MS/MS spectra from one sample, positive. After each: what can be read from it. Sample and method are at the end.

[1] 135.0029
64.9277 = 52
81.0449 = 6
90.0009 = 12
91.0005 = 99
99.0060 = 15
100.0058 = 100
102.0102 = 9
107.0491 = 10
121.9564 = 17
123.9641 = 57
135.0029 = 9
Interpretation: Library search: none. Formula: undetermined. RT = 9.0 min

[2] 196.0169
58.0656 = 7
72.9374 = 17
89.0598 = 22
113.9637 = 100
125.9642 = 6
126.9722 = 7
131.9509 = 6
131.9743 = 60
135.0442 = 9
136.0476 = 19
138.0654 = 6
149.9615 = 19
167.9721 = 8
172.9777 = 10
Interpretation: Reads as inorganic or metal-containing ion. RT = 6.9 min

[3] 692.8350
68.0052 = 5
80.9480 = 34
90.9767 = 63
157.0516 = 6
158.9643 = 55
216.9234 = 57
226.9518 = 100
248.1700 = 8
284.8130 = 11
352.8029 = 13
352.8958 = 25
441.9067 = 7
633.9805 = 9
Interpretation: Reads as inorganic or metal-containing ion. RT = 9.0 min

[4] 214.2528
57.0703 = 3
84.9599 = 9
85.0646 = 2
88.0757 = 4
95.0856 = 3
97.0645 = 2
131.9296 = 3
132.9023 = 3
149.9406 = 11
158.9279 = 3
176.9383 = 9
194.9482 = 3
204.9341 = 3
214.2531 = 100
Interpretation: The ion is C14H32N+. RT = 5.5 min

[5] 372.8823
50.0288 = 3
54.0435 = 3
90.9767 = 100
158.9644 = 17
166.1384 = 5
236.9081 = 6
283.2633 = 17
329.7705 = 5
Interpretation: Reads as inorganic or metal-containing ion. RT = 7.1 min

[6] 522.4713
57.0703 = 54 C4H9+
59.0496 = 56 C3H7O+
71.0858 = 100 C5H11+
80.9479 = 7
82.9447 = 8
85.1012 = 53 C6H13+
90.9765 = 27
100.0638 = 6
117.0907 = 13 C6H13O2+
139.0175 = 8
241.9972 = 8
439.2234 = 8
Interpretation: Ion C29H64NO6+, likely [M+NH4]+ of C29H60O6; structure open. Likely class: Organooxygen compounds. RT = 9.4 min.
Possible structures for C29H60O6 [M+NH4]+ (probability): 0.15 CCCCCCCCCCCCCCOCC(C)OCC(C)OCC(C)OCC(C)OCC(C)O (in silico) | 0.85 something else

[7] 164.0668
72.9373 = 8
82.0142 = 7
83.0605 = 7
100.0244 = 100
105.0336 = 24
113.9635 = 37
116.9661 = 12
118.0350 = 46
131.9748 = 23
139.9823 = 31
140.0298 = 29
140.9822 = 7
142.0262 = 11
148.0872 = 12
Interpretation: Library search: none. Formula: undetermined. RT = 6.0 min

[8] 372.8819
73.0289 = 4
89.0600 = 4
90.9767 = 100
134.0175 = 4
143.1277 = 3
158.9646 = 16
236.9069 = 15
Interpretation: Reads as inorganic or metal-containing ion. RT = 7.7 min

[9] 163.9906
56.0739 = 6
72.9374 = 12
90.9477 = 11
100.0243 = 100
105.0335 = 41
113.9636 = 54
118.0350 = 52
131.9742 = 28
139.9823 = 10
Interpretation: Reads as iron adduct ion (FeC5H6N3+). RT = 6.9 min

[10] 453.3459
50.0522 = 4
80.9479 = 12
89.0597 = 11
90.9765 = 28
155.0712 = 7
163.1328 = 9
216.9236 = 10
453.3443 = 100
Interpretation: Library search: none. Formula: undetermined. RT = 8.6 min

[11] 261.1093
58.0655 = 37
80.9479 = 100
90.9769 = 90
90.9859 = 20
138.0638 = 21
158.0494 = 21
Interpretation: Reads as inorganic or metal-containing ion. RT = 8.9 min

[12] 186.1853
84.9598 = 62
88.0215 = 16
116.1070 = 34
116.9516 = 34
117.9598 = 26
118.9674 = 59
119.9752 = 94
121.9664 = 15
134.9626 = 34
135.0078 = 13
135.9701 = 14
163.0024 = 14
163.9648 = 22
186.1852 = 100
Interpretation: Ion C11H24NO+, likely [M+H]+ of C11H23NO; structure open. Much of the strong signal is not assigned to this ion. RT = 7.0 min

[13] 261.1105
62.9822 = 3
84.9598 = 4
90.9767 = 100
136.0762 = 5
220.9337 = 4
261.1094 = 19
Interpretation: Reads as inorganic or metal-containing ion. RT = 4.9 min

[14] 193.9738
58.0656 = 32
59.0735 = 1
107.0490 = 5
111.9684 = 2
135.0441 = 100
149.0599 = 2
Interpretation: Reads as inorganic or metal-containing ion. A better scan would help confirm this. RT = 6.3 min

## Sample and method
Sample: a blank or control run
